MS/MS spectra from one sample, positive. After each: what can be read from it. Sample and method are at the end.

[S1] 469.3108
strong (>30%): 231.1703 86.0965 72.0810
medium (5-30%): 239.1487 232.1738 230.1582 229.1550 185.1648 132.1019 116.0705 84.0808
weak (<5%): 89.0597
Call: Fragments with one fitting formula: 132.1019 C6H14NO2+, 116.0705 C5H10NO2+, 86.0965 C5H12N+, 84.0808 C5H10N+, 72.0810 C4H10N+. Formula candidates: C21H45N2O9+, score 0.09. Elutes at 0.6 min.

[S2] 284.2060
strong (>30%): 239.1488 [C10H23O6+] 133.0859 89.0597 [C4H9O2+]
medium (5-30%): 240.1523 177.1121 151.0963 [C6H15O4+] 145.0429 125.0055 124.0756
weak (<5%): 195.1228 [C8H19O5+]
Call: [M+NH4]+ of C12H26O6; best candidate, uncertain: 3,6,9,12,15-Pentaoxaheptadecan-1-ol, CCOCCOCCOCCOCCOCCO. Likely class: Organooxygen compounds. Confidence 0.54. Elutes at 0.6 min.
Ranked candidates for C12H26O6 [M+NH4]+: 54% 3,6,9,12,15-Pentaoxaheptadecan-1-ol, CCOCCOCCOCCOCCOCCO; 46% something else

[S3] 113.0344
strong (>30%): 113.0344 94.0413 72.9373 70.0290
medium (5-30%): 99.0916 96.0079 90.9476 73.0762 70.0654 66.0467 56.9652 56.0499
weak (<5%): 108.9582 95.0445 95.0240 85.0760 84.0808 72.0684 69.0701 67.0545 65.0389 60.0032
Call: C4H5N2O2+; most likely C4H4N2O2 as [M+H]+. No structure assigned. Elutes at 0.6 min.

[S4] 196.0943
strong (>30%): 196.0958 [precursor] 89.0597 [C4H9O2+]
medium (5-30%): 137.0598 [C8H9O2+] 136.0757 [C8H10NO+] 133.0859 120.0445 111.0917 107.0702 [C4H11O3+] 94.0413 [C6H6O+•] 90.0630 86.0965 [C5H12N+] 84.0809 [C5H10N+] 70.0654 [C4H8N+]
weak (<5%): 150.1274 150.0914 150.0552 125.0057 98.0601 [C5H8NO+] 95.0492 [C6H7O+] 56.9652
Call: C8H15NNaO3+; most likely C8H15NO3 as [M+Na]+. No structure assigned. Another ion of the same compound would help confirm this. Confidence 0.86. Elutes at 0.6 min.

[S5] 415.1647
strong (>30%): 125.0056 [C6H5OS+]
medium (5-30%): 370.1073 [C15H20N3O6S+] 324.1135 310.0847 [C13H16N3O4S+] 291.1334 [C15H19N2O4+] 276.0648 [C9H14N3O5S+] 264.0920 263.0845 [C13H15N2O2S+] 230.0715 [C9H14N2O3S+•] 229.1548 [C11H21N2O3+] 216.0438 170.0509 [C7H10N2OS+•] 169.0430 [C7H9N2OS+] 153.0368 [C8H9OS+] 138.0914 [C8H12NO+] 138.0790 124.0757 [C7H10NO+] 110.0965 [C7H12N+] 95.0491 [C6H7O+] 89.0597 [C4H9O2+] 86.0965 [C5H12N+] 70.0654 [C4H8N+]
Call: C17H27N4O6S+; most likely C17H26N4O6S as [M+H]+. No structure assigned. This scan alone may not settle the call. Confidence 0.73. Elutes at 0.7 min.

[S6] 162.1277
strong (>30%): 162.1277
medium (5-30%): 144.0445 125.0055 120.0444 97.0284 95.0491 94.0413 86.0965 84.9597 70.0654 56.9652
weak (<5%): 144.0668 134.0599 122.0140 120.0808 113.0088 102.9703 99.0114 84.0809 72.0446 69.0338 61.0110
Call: Tentative composition C11H16N+. Elutes at 0.7 min.

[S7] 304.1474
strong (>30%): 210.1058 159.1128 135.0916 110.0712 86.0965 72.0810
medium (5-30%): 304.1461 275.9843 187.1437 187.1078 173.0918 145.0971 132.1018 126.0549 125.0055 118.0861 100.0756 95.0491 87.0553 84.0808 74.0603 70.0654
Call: Fragments with one fitting formula: 159.1128 C7H15N2O2+, 145.0971 C6H13N2O2+, 135.0916 C8H11N2+, 132.1018 C6H14NO2+, 118.0861 C5H12NO2+, 110.0712 C5H8N3+, 100.0756 C5H10NO+, 95.0491 C6H7O+, 87.0553 C3H7N2O+, 86.0965 C5H12N+, 84.0808 C5H10N+, 74.0603 C3H8NO+, 72.0810 C4H10N+, 70.0654 C4H8N+. Elutes at 0.7 min.

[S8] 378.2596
strong (>30%): 188.0705 [C11H10NO2+] 86.0964 [C5H12N+] 84.0808 [C5H10N+]
medium (5-30%): 341.1705 324.2280 [C17H30N3O3+] 294.2174 [C16H28N3O2+] 293.1496 247.1651 [C11H23N2O4+] 230.1387 [C11H20NO4+] 225.0102 216.2075 [C11H26N3O+] 216.1237 [C10H18NO4+] 212.1279 205.0971 [C11H13N2O2+] 169.1337 [C9H17N2O+] 146.0600 [C9H8NO+] 127.1230 [C7H15N2+] 116.0705 [C5H10NO2+] 103.1229 [C5H15N2+] 100.0756 [C5H10NO+] 85.0284 [C4H5O2+] 72.0810 [C4H10N+]
Call: C17H36N3O6+; most likely C17H35N3O6 as [M+H]+. No structure assigned. This scan alone may not settle the call. Confidence 0.82. Elutes at 0.7 min.

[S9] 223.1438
strong (>30%): 223.1442 [precursor] 120.0808 [C8H10N+]
medium (5-30%): 177.1019 [C10H13N2O+] 166.0863 [C9H12NO2+] 95.0491 [C6H7O+] 86.0965 [C5H12N+] 85.0285 [C4H5O2+]
weak (<5%): 206.1022 181.0798 176.1068 [C11H14NO+] 148.0757 [C9H10NO+] 137.1072 [C8H13N2+] 125.0056 121.0842 94.0412 84.0809 [C5H10N+]
Call: Tentative composition C12H19N2O2+. Confidence 0.86. Elutes at 0.7 min.

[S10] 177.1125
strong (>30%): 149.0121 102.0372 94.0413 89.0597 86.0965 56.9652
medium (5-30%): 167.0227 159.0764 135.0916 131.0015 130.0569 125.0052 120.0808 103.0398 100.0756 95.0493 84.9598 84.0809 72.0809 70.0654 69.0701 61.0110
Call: Fragments with one fitting formula: 135.0916 C8H11N2+, 120.0808 C8H10N+, 100.0756 C5H10NO+, 89.0597 C4H9O2+, 86.0965 C5H12N+, 84.0809 C5H10N+, 72.0809 C4H10N+, 70.0654 C4H8N+, 69.0701 C5H9+. Elutes at 0.7 min.

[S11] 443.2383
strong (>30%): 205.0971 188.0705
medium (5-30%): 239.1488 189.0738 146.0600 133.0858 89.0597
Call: Formula candidates: C21H35N2O8+, score 0.54. If right, neutral C21H34N2O8, [M+H]+. Under C21H35N2O8+: fragments: 239.1488 C10H23O6+, 205.0971 C11H13N2O2+, 188.0705 C11H10NO2+, 146.0600 C9H8NO+, 89.0597 C4H9O2+. Elutes at 0.7 min.

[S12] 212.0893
strong (>30%): 139.0515 86.0965 [C5H12N+] 86.0601 [C4H8NO+] 84.0809 [C5H10N+]
medium (5-30%): 212.0867 [precursor] 207.0540 203.0225 194.1170 189.0433 166.0610 162.1125 148.1121 125.0055 116.0706 [C5H10NO2+] 110.0713 95.0491 [C6H7O+] 94.0413 [C6H6O+•] 89.0598 [C4H9O2+] 70.0654 [C4H8N+] 69.0702 [C5H9+] 61.0110 56.9652
Call: C8H15NNaO4+; most likely C8H15NO4 as [M+Na]+. No structure assigned. Likely class: Carboxylic acids and derivatives. Another ion of the same compound would help confirm this. Confidence 0.87. Elutes at 0.7 min.

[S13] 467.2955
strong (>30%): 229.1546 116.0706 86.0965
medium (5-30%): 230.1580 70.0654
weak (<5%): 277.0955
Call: Fragments with one fitting formula: 116.0706 C5H10NO2+, 86.0965 C5H12N+, 70.0654 C4H8N+. Elutes at 0.7 min.

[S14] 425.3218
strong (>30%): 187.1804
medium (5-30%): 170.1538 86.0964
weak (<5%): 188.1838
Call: Fragments with one fitting formula: 170.1538 C10H20NO+, 86.0964 C5H12N+. Formula candidates: C20H45N2O7+, score 0.36. Elutes at 0.7 min.

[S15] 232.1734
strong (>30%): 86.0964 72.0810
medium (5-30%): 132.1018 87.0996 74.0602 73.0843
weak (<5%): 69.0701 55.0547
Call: [M+H]+ of C11H22N2O3; a weak lead is ValylIsoleucine, CCC(C)C(NC(=O)C(N)C(C)C)C(=O)O or something close to it. Likely class: Carboxylic acids and derivatives. What was isolated is the M+1 isotope of that ion. Confidence 0.51. Elutes at 0.8 min.

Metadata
Organism: Homo sapiens
MS platform: Q Exactive
Study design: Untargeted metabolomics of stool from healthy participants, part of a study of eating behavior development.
Sample: method: C18 RP-UHPLC, Q Exactive, positive mode; material: stool; extract: ethanol-water (9:1); clinical group: healthy
Project: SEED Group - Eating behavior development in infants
